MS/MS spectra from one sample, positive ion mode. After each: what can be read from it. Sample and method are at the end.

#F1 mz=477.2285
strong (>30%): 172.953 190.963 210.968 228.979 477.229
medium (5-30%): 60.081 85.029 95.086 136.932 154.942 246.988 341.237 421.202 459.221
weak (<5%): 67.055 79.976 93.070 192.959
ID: Fragments with one fitting formula: 95.086 C7H11+, 93.070 C7H9+, 85.029 C4H5O2+, 67.055 C5H7+, 60.081 C3H10N+. Possible markers: 85.029 (the acylcarnitine marker). Formula: undetermined. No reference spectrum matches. Elutes at 405 s.

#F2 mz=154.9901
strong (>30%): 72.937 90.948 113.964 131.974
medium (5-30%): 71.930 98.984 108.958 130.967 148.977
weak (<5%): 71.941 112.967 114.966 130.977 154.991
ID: Likely inorganic or metal-containing ion. Elutes at 407 s.

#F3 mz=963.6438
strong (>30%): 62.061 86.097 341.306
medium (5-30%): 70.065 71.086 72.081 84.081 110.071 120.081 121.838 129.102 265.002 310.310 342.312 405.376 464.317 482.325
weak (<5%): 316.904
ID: Fragments with one fitting formula: 129.102 C6H13N2O+, 120.081 C8H10N+, 110.071 C5H8N3+, 86.097 C5H12N+, 84.081 C5H10N+, 72.081 C4H10N+, 71.086 C5H11+, 70.065 C4H8N+, 62.061 C2H8NO+. Possible markers: 86.097 (leucine or isoleucine immonium), 84.081 (lysine or pipecolate immonium), 70.065 (proline immonium). Formula: undetermined. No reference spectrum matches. Elutes at 407 s.

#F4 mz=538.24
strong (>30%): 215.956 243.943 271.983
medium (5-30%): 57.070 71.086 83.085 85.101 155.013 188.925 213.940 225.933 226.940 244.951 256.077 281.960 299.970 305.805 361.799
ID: Fragments with one fitting formula: 85.101 C6H13+, 83.085 C6H11+, 71.086 C5H11+, 57.070 C4H9+. Formula: undetermined. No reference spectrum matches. Elutes at 408 s.

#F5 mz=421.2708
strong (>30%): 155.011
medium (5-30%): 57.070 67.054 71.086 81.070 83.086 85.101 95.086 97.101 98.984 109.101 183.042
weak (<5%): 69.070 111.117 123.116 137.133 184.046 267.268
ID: Fragments with one fitting formula: 109.101 C8H13+, 97.101 C7H13+, 95.086 C7H11+, 85.101 C6H13+, 83.086 C6H11+, 81.070 C6H9+, 71.086 C5H11+, 67.054 C5H7+, 57.070 C4H9+. Formula: undetermined. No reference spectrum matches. Elutes at 409 s.

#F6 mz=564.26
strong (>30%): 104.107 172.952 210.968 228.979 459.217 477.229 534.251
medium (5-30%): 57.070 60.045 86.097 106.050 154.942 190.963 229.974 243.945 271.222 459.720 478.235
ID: Fragments with one fitting formula: 106.050 C3H8NO3+, 104.107 C5H14NO+, 86.097 C5H12N+, 60.045 C2H6NO+, 57.070 C4H9+. Possible markers: 104.107 (choline). Formula: undetermined. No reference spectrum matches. Elutes at 411 s.

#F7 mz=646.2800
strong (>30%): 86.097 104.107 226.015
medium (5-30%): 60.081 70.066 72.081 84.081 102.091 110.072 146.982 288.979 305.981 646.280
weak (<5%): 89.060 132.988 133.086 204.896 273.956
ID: Fragments with one fitting formula: 110.072 C5H8N3+, 104.107 C5H14NO+, 102.091 C5H12NO+, 86.097 C5H12N+, 84.081 C5H10N+, 72.081 C4H10N+, 70.066 C4H8N+, 60.081 C3H10N+. Possible markers: 104.107 (choline), 86.097 (leucine or isoleucine immonium). Formula: undetermined. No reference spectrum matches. Elutes at 411 s.

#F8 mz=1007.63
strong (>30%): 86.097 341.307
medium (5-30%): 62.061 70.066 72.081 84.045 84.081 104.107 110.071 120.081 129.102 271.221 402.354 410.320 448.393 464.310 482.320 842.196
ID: Fragments with one fitting formula: 129.102 C6H13N2O+, 120.081 C8H10N+, 110.071 C5H8N3+, 104.107 C5H14NO+, 86.097 C5H12N+, 84.081 C5H10N+, 84.045 C4H6NO+, 72.081 C4H10N+, 70.066 C4H8N+, 62.061 C2H8NO+. Possible markers: 86.097 (leucine or isoleucine immonium). Formula: undetermined. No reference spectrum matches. Elutes at 412 s.

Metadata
Sample origin: Mus musculus
Instrument: Q Exactive
Preparation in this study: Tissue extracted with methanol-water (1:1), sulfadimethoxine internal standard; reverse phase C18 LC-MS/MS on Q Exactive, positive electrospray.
Run details: method: reverse phase C18, positive ESI, Q Exactive; extract: methanol-water (1:1); material: esophagus
Title: ABX 3D Mouse Plates 1-16
